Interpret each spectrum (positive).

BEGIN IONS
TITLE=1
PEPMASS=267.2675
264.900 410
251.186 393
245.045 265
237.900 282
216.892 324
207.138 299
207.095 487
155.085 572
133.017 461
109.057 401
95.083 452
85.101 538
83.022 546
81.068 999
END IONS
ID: Ion formula probably C18H35O+. Some main peaks are unassigned, so the spectrum may be mixed. RT 74 s.

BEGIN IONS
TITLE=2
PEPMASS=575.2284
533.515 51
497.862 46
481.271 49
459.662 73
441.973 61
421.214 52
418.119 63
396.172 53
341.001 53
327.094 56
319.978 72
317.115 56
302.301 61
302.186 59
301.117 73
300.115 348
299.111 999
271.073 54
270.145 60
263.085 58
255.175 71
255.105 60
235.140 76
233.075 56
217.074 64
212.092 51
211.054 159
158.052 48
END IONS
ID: Likely Triethyl citrate, CCOC(=O)CC(O)(CC(=O)OCC)C(=O)OCC or a close isomer (C12H20O7, [2M+Na]+). This ion alone may not settle the call. RT 236 s.
Assigned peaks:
- 341.001 C9H9O14+
- 327.094 C11H19O11+
- 255.175 C18H23O+
- 255.105 C9H19O8+

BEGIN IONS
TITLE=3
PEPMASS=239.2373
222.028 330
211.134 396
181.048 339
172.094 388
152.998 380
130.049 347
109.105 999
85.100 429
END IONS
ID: Ion formula probably C16H31O+. Some main peaks are unassigned, so the spectrum may be mixed. RT 127 s.

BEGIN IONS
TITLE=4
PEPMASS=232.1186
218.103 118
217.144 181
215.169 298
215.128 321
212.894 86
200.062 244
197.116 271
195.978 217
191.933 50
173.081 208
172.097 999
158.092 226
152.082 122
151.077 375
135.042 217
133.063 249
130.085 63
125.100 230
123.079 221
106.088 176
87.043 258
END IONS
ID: Ion formula probably C10H18NO5+. The call may need more than this one scan. Some main peaks are unassigned, so the spectrum may be mixed. RT 188 s.

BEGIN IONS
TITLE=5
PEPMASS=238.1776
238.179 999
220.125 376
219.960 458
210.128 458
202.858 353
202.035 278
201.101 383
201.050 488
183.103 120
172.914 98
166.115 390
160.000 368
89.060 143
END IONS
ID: Ion formula probably C12H25NNaO2+. This ion alone may not settle the call. Some main peaks are unassigned, so the spectrum may be mixed. RT 281 s.

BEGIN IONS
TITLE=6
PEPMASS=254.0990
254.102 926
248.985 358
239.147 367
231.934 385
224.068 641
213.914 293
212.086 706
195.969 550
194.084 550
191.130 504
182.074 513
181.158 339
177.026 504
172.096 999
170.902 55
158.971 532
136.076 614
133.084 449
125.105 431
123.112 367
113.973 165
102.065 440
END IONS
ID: Ion formula probably C10H17NNaO5+. This ion alone may not settle the call. Some main peaks are unassigned, so the spectrum may be mixed. RT 127 s.

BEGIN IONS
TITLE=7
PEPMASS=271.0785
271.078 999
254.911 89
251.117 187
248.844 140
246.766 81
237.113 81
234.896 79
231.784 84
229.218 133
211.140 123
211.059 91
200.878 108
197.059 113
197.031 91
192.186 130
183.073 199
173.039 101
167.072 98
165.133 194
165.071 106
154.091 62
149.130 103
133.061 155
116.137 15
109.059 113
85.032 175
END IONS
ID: The ion is C10H16NaO7+. This ion alone may not settle the call. Some main peaks are unassigned, so the spectrum may be mixed. RT 171 s.

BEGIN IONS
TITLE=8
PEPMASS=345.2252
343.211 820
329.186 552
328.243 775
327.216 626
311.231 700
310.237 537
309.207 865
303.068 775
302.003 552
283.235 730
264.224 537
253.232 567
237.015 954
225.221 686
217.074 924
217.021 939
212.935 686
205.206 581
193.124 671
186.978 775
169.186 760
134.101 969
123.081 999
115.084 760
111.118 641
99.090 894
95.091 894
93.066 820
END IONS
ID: Mass differences fit H2O to 327.216. Small ions: 111.118 C8H15+, 99.090 C5H11N2+. RT 271 s.

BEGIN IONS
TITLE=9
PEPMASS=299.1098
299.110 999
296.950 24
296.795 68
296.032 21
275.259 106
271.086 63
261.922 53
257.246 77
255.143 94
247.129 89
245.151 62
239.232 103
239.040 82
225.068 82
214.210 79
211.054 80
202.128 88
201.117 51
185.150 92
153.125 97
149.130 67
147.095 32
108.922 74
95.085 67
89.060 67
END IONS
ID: Ion formula probably C12H20NaO7+. This ion alone may not settle the call. RT 234 s.

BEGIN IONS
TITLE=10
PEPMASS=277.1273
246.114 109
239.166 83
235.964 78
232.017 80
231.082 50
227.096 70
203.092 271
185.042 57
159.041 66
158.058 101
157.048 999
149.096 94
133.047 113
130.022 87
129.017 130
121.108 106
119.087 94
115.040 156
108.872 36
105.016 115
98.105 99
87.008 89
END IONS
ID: [M+H]+ of C12H20O7; best candidate, uncertain: Triethyl citrate, CCOC(=O)CC(O)(CC(=O)OCC)C(=O)OCC. Likely class: Carboxylic acids and derivatives. RT 237 s.
Assigned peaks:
- 203.092 C9H15O5+ (loss of C3H6O2)
- 157.048 C7H9O4+
- 149.096 C10H13O+
- 129.017 C5H5O4+
- 119.087 C9H11+
- 87.008 C3H3O3+
Chance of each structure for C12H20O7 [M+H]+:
- 0.54 Triethyl citrate, CCOC(=O)CC(O)(CC(=O)OCC)C(=O)OCC
- 0.46 something else

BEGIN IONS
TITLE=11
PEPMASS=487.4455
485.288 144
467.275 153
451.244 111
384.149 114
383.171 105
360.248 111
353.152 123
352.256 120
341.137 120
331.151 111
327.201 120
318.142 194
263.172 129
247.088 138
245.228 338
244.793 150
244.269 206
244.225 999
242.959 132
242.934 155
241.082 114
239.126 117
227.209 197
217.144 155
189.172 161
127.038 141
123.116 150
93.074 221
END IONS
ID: The ion is C28H59N2O4+. This scan alone may not settle the call. Some main peaks are unassigned, so the spectrum may be mixed. RT 331 s.

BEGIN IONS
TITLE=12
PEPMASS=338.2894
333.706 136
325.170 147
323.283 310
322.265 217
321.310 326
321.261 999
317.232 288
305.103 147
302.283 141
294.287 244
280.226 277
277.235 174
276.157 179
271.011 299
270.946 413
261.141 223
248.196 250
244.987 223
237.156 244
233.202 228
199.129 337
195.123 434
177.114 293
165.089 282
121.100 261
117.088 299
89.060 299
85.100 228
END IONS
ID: Mass differences fit NH3 to 321.261. Small ions: 89.060 C4H9O2+, 85.100 C6H13+. Commonly read as 89.060 (polyethylene glycol unit), though other structures fit. RT 345 s.

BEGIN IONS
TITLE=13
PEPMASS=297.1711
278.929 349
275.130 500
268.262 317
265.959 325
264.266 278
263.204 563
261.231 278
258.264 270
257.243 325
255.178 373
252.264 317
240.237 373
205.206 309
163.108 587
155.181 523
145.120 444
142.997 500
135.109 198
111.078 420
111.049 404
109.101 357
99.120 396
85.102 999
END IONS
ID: Small ions: 142.997 C5H3O5+, 85.102 C6H13+. RT 335 s.

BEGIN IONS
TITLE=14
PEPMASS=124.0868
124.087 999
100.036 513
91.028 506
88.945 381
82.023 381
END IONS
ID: Ion formula probably C6H10N3+. This scan alone may not settle the call. RT 67 s.

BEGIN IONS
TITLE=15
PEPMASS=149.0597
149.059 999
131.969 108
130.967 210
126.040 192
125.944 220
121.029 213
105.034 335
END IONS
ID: C9H9O2+; most likely C9H8O2 as [M+H]+. No structure assigned. RT 335 s.

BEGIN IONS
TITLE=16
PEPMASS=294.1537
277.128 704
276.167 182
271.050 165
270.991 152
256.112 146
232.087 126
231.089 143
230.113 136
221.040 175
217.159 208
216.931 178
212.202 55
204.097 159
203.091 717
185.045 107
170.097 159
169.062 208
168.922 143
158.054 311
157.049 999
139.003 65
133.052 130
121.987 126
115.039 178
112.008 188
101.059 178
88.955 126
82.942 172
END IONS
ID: Ion formula probably C12H24NO7+. This ion alone may not settle the call. RT 237 s.
Assigned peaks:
- 277.128 C12H21O7+ (loss of NH3)
- 203.091 C9H15O5+ (loss of C3H9NO2)
- 157.049 C7H9O4+
- 115.039 C5H7O3+
- 101.059 C5H9O2+

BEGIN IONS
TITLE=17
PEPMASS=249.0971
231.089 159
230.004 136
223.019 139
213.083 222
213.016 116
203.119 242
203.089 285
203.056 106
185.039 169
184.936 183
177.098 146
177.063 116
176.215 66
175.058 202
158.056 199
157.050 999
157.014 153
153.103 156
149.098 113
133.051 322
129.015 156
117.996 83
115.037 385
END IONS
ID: Ion formula probably C10H17O7+. This ion alone may not settle the call. RT 171 s.

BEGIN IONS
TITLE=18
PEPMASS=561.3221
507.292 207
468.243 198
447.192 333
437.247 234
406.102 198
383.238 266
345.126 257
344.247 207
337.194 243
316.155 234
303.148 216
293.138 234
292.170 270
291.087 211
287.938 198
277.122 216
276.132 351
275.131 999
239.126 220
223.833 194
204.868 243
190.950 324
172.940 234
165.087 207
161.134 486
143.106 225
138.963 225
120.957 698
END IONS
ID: Mass differences fit 3 H2O to 507.292. RT 319 s.

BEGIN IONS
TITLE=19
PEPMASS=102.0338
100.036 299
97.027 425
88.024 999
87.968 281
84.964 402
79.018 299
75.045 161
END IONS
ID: Unknown. RT 289 s.

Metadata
Source: Homo sapiens
Instrument: maXis
This injection: method: C18 positive ESI, maXis Q-TOF; time: week 0; clinical group: healthy; material: skin swab, Face; treatment: personal products before study
Project: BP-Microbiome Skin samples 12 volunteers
